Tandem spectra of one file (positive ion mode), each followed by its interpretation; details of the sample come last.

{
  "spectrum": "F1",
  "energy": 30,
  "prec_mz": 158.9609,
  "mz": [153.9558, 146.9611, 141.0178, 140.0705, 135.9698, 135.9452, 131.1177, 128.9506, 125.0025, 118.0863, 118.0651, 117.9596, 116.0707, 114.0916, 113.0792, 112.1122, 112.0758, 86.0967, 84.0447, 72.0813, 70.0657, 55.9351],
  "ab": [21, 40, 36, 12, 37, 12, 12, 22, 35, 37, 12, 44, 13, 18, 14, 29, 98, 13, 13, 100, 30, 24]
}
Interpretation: Losses from the precursor: CH2O to 128.9506. Eluted at 617 s.

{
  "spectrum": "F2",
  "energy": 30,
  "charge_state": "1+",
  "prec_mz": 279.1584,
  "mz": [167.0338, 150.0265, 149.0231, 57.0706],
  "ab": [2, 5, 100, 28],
  "label": ["", "", "C8H5O3+", "C4H9+"]
}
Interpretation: Tentatively Dibutyl phthalate, CCCCOC(=O)c1ccccc1C(=O)OCCCC or a related isomer (C16H22O4, [M+H]+). Eluted at 616 s.
Possible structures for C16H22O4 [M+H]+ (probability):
Dibutyl phthalate, CCCCOC(=O)c1ccccc1C(=O)OCCCC, p=0.55
Diisobutyl phthalate, CC(C)COC(=O)c1ccccc1C(=O)OCC(C)C, p=0.11
other, p=0.34

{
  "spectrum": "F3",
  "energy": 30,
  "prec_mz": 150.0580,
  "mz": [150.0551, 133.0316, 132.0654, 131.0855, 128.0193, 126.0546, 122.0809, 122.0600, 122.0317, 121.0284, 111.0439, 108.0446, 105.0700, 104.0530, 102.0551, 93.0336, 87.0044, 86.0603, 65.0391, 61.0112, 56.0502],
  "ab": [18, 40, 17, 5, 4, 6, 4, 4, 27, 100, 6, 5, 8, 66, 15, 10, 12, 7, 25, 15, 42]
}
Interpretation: Losses from the precursor: NH3 to 133.0316, CH2O2 to 104.0530. Low-mass fragments fit 102.0551 C4H8NO2+, 86.0603 C4H8NO+. The spectrum may be mixed. Eluted at 617 s.

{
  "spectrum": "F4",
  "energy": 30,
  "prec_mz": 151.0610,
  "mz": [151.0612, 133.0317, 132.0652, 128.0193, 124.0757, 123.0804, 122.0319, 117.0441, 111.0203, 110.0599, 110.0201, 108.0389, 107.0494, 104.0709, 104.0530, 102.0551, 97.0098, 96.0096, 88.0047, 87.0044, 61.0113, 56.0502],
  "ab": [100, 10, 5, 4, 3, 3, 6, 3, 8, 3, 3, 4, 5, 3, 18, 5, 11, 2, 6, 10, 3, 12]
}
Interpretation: Tentative composition C6H7N4O+. The call may need more than this one scan. Eluted at 615 s.

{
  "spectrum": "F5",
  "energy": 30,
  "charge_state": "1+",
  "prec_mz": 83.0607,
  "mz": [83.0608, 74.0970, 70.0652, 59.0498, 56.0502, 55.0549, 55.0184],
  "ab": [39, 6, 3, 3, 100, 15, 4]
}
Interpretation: Losses from the precursor: HCN to 56.0502. Eluted at 614 s.

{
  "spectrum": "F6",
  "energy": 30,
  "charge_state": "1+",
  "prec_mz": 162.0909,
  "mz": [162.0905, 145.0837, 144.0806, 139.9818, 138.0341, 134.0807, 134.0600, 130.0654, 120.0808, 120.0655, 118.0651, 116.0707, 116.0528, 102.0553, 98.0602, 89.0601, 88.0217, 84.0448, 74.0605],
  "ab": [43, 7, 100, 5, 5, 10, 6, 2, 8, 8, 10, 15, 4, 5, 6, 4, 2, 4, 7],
  "label": ["C10H12NO+ precursor", "", "C10H10N+ (loss of H2O)", "", "", "", "C8H8NO+ (loss of C2H4)", "", "C8H10N+ (loss of C2H2O)", "", "C8H8N+ (loss of C2H4O)", "", "", "", "C5H8NO+ (loss of C5H4)", "", "", "", "C3H8NO+ (loss of C7H4)"]
}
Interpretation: Ion C10H12NO+, likely [M+H]+ of C10H11NO; structure open. The spectrum may be mixed. Eluted at 615 s.

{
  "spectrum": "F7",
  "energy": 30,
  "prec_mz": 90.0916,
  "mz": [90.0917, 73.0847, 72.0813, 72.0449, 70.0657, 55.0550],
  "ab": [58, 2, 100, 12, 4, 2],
  "label": ["C4H12NO+ precursor", "", "C4H10N+ (loss of H2O)", "", "", ""]
}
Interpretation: Likely Dimethylethanolamine, CN(C)CCO (C4H11NO, [M+H]+). The spectrum may be mixed. Eluted at 615 s.
Possible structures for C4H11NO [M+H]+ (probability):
Dimethylethanolamine, CN(C)CCO, p=0.77
other, p=0.23

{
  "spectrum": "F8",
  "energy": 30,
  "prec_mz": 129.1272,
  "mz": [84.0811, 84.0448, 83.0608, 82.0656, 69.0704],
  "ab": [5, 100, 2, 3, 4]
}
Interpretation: Tentative composition C8H17O+. This ion alone may not settle the call. Some main peaks are unassigned, so the spectrum may be mixed. The spectrum may be mixed. Eluted at 614 s.

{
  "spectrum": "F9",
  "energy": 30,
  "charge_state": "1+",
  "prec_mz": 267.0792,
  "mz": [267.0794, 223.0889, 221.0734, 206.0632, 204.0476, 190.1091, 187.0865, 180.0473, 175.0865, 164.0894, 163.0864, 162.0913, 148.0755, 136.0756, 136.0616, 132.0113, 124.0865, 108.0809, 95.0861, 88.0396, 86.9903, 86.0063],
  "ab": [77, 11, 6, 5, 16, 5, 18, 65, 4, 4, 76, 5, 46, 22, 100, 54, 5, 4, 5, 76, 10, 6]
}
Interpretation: Low-mass fragments fit 163.0864 C9H11N2O+, 162.0913 C10H12NO+, 148.0755 C9H10NO+, 136.0756 C8H10NO+, 136.0616 C5H6N5+, 88.0396 C3H6NO2+. Often a marker: 136.0756 (tyrosine immonium), 136.0616 (protonated adenine); isomers are possible. Eluted at 615 s.

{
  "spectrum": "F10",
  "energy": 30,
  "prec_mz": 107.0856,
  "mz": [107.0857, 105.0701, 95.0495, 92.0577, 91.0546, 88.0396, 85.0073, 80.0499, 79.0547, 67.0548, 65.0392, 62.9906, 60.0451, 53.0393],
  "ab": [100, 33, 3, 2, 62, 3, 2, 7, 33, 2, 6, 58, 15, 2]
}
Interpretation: Composition C8H11+; not identified further. Eluted at 619 s.

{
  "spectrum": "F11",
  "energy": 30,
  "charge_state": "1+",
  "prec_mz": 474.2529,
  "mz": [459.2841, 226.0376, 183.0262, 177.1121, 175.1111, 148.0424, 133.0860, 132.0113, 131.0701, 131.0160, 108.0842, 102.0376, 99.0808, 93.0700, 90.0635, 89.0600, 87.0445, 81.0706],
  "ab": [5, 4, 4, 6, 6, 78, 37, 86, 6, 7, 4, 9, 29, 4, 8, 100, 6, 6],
  "label": ["", "", "", "C8H17O4+", "", "", "C6H13O3+", "", "C6H11O3+", "", "", "", "C6H11O+", "", "", "C4H9O2+", "C4H7O2+", "C6H9+"]
}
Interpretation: Tentative composition C19H40NO12+. The call may need more than this one scan. Eluted at 618 s.

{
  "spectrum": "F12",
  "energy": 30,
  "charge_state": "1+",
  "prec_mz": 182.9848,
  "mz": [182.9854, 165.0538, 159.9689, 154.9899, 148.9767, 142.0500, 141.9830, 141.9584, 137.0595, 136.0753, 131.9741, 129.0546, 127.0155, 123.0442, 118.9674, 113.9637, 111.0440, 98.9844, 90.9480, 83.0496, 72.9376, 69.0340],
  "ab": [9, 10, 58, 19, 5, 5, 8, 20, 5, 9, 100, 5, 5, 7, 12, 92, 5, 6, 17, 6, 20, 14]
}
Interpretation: Losses from the precursor: CO to 154.9899. Eluted at 614 s.

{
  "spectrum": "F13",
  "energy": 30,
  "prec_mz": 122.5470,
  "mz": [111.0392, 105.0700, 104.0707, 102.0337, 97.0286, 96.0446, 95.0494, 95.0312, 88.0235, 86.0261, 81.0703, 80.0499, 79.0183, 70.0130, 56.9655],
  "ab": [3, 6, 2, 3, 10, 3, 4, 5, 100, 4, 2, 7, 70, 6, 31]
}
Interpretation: Unassigned. The spectrum may be mixed. Eluted at 614 s.

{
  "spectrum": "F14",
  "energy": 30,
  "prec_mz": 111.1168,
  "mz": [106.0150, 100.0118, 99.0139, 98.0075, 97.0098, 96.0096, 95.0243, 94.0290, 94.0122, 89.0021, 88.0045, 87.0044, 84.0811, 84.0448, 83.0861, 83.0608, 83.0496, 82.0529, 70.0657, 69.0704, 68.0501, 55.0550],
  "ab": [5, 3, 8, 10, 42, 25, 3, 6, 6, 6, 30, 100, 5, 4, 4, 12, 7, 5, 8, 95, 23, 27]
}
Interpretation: Tentative composition C8H15+. Some main peaks are unassigned, so the spectrum may be mixed. The spectrum may be mixed. Eluted at 615 s.

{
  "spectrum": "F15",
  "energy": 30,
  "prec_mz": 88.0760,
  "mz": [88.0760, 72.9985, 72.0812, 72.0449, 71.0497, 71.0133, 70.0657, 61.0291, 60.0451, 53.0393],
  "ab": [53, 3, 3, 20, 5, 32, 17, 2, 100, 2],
  "label": ["C4H10NO+ precursor", "", "", "C3H6NO+ (loss of CH4)", "C4H7O+ (loss of NH3)", "", "C4H8N+ (loss of H2O)", "", "C2H6NO+ (loss of C2H4)", ""]
}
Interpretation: Ion C4H10NO+, likely [M+H]+ of C4H9NO; structure open. Eluted at 617 s.
Possible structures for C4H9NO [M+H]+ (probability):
N-ethylacetamide, CCNC(C)=O, p=0.37
Butyramide, CCCC(N)=O, p=0.08
other, p=0.55

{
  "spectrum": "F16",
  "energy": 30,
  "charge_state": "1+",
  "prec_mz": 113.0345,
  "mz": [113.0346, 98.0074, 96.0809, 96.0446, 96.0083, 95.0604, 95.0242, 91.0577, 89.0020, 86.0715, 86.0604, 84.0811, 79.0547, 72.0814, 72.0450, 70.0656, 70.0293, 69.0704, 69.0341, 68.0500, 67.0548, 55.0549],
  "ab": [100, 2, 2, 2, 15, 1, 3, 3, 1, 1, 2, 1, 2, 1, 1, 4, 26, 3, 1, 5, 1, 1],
  "label": ["C4H5N2O2+ precursor", "", "", "", "C4H2NO2+ (loss of NH3)", "", "C4H3N2O+ (loss of H2O)", "", "", "", "", "", "", "", "", "", "C3H4NO+ (loss of HNCO)", "", "", "", "", ""]
}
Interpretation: Tentatively Uracil, O=c1cc[nH]c(=O)[nH]1 (C4H4N2O2, [M+H]+). Eluted at 616 s.
Possible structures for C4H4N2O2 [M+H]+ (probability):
Uracil, O=c1cc[nH]c(=O)[nH]1, p=0.56
other, p=0.44

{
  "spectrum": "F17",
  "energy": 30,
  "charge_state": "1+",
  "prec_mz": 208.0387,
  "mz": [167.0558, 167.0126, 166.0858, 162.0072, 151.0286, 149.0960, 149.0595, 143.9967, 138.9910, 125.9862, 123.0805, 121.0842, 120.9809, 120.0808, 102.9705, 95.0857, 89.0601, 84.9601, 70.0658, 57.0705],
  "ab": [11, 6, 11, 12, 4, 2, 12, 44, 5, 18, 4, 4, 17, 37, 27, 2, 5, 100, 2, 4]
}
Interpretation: Probably not a sample metabolite as such: calcium adduct ion, CaC7H10N3O2+. The spectrum may be mixed. Eluted at 613 s.

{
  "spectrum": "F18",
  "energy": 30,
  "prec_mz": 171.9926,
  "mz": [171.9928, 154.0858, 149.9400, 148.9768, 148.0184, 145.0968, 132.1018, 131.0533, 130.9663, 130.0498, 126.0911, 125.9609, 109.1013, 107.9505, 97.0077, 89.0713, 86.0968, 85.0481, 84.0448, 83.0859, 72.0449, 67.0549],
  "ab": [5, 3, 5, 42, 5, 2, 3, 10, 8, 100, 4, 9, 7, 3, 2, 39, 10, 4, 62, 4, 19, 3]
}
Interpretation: Unassigned. The spectrum may be mixed. Eluted at 613 s.

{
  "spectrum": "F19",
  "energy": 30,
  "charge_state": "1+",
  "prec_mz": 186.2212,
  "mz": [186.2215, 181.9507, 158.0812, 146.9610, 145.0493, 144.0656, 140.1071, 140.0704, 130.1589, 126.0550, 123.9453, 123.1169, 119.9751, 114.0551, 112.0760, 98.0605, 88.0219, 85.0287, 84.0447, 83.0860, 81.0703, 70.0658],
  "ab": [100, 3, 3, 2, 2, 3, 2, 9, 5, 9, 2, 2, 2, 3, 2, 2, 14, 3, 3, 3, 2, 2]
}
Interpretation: Tentative composition C12H28N+. Possibly formed in the source. The spectrum may be mixed. Eluted at 613 s.

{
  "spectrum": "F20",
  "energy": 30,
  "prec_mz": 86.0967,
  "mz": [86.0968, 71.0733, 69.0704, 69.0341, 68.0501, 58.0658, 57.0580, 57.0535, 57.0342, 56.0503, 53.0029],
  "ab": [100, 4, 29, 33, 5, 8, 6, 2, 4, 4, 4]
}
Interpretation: Losses from the precursor: NH3 to 69.0704, C2H4 to 58.0658. Low-mass fragments fit 69.0704 C5H9+. Eluted at 617 s.

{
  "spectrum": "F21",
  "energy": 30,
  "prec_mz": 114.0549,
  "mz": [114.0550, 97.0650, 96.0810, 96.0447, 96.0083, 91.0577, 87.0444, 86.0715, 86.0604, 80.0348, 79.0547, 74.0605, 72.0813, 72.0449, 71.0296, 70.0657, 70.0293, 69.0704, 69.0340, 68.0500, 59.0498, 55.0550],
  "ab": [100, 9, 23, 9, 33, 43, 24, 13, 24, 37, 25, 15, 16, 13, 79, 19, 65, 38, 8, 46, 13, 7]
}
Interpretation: Ion C5H8NO2+, likely [M+H]+ of C5H7NO2; structure open. The spectrum may be mixed. Eluted at 616 s.

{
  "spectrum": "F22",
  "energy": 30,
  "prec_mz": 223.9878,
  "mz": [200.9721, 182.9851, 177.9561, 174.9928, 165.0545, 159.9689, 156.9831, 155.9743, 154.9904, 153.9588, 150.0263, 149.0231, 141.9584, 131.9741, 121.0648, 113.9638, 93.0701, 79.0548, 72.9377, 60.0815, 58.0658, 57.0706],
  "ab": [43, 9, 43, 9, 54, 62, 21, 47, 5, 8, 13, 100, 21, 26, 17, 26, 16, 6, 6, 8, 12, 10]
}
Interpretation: Low-mass fragments fit 149.0231 C8H5O3+. Often a marker: 149.0231 (phthalate); isomers are possible. The spectrum may be mixed. Eluted at 612 s.

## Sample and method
Organism: Mus musculus
Instrument: Thermo Q Exactive Orbitrap
Run details: strain: C57BL/6; treatment: unilateral ischemia-reperfusion (UIR); time: day 21 after surgery; method: positive mode; material: kidney; chromatography: Reversed phase; ACQUITY UPLC® HSS T3 column
Study: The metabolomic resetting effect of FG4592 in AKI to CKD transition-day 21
